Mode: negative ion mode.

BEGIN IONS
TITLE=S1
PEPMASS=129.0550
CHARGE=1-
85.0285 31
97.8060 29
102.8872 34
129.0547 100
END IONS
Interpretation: Composition C6H9O3-; not identified further. This scan alone may not settle the call. Retention time: 0.7 min. Energy setting: 57.

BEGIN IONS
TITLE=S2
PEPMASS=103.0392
53.2748 7
57.0336 81 C3H5O- (CH2O2 lost)
60.1657 6
64.9083 6
69.4592 6
103.0392 100 precursor
END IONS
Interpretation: Composition C4H7O3-; not identified further. This scan alone may not settle the call. Estimated probability 0.95. Retention time: 0.8 min. Energy setting: 57.

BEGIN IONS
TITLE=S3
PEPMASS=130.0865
65.0094 6
67.9490 6
69.0365 6
78.1100 6
86.0602 67 C4H8NO- (C2H4O lost)
112.0397 27
130.0865 100 precursor
END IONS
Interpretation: Ion C6H12NO2-, likely [M-H]- of C6H13NO2; structure open. This scan alone may not settle the call. Estimated probability 0.91. The spectrum may be mixed. Retention time: 0.8 min. Energy setting: 57.

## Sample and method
Acquired on: Thermo Q Exactive HF hybrid Orbitrap
Run type: medium control
Treatment: Moclobemide
Dose: 20 µM
Medium: Brain Heart Infusion
Material: bacterial growth medium
Title: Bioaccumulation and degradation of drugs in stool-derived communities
